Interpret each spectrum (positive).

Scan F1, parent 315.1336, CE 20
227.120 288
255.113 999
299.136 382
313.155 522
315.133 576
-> Ion formula probably C17H19N2O4+. tR 5.3 min.
Candidates for C17H18N2O4 [M+H]+, with the chance of each: 0.48 DMCM, CCc1c(C(=O)OC)ncc2[nH]c3cc(OC)c(OC)cc3c12 | 0.52 not listed
Peaks: 315.133 = precursor | 255.113 = C15H15N2O2+ (C2H4O2 lost) | 227.120 = C14H15N2O+ (C3H4O3 lost)

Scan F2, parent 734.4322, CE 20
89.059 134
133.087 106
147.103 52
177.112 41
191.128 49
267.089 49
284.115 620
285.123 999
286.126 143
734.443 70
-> By mass alone: 89.059 C4H9O2+. Ranked ion formulas (unconfirmed): C36H64NO14+ (score 0.18, explains 100%). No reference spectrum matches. tR 5.3 min.

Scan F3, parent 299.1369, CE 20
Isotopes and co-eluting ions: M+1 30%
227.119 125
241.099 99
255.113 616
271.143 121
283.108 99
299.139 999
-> Losses from the precursor: CO to 271.143. Ranked ion formulas (unconfirmed): C17H19N2O3+ (score 0.25, explains 100%). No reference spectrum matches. tR 5.4 min.

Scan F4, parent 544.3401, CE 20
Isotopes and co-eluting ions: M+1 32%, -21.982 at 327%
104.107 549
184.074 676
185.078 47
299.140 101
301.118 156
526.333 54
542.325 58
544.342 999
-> Probably LPC 20:4, C28H50NO7P, as [M+H]+. tR 5.6 min.
Peaks: 544.342 = precursor | 526.333 = C28H49NO6P+ (H2O lost) | 301.118 = C14H22O5P+ | 299.140 = C15H24O4P+ | 184.074 = C5H15NO4P+ | 104.107 = C5H14NO+

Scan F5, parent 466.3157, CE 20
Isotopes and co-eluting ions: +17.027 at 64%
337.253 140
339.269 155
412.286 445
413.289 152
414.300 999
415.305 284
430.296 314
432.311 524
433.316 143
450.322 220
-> Ion formula probably C26H44NO6+. tR 5.6 min.

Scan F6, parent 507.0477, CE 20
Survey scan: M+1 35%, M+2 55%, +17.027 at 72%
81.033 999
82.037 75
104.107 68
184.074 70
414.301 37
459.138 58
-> Tentatively NS(=O)(=O)c1cc(C(=O)OC2OC(C(=O)O)C(O)C(O)C2O)c(NCc2ccco2)cc1Cl or a related isomer (C18H19ClN2O11S, [M+H]+). This scan alone may not settle the call. tR 5.6 min.
Candidates for C18H19ClN2O11S [M+H]+, with the chance of each: 0.60 NS(=O)(=O)c1cc(C(=O)OC2OC(C(=O)O)C(O)C(O)C2O)c(NCc2ccco2)cc1Cl | 0.40 not listed
Peaks: 104.107 = C5H14NO+ | 81.033 = C5H5O+

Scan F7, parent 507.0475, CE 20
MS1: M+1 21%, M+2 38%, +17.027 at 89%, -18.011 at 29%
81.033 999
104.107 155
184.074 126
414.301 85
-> Tentatively NS(=O)(=O)c1cc(C(=O)OC2OC(C(=O)O)C(O)C(O)C2O)c(NCc2ccco2)cc1Cl or a related isomer (C18H19ClN2O11S, [M+H]+). tR 5.7 min.
Candidates for C18H19ClN2O11S [M+H]+, with the chance of each: 0.66 NS(=O)(=O)c1cc(C(=O)OC2OC(C(=O)O)C(O)C(O)C2O)c(NCc2ccco2)cc1Cl | 0.34 not listed
Peaks: 104.107 = C5H14NO+ | 81.033 = C5H5O+

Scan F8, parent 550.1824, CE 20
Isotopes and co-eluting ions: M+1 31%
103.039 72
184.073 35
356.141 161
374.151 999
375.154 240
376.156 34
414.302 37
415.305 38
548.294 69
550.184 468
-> Losses from the precursor: C6H8O6 to 374.151. By mass alone: 103.039 C4H7O3+. Ranked ion formulas (unconfirmed): C26H33NO10P+ (score 0.09, explains 75%). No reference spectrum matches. tR 5.7 min.

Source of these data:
Sample origin: Homo sapiens
Instrument: Bruker Impact II QqTOF
Preparation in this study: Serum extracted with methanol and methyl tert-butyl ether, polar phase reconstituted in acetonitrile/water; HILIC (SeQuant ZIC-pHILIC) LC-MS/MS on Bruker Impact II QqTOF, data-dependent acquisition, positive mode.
Sample: method: HILIC; SeQuant ZIC-pHILIC Column; Bruker Impact II QqTOF; clinical group: decompensated NAFLD-related cirrhosis; material: serum; chromatography: HILIC; SeQuant ZIC-pHILIC Column
Title: Cirrhosis-related metabolomics study
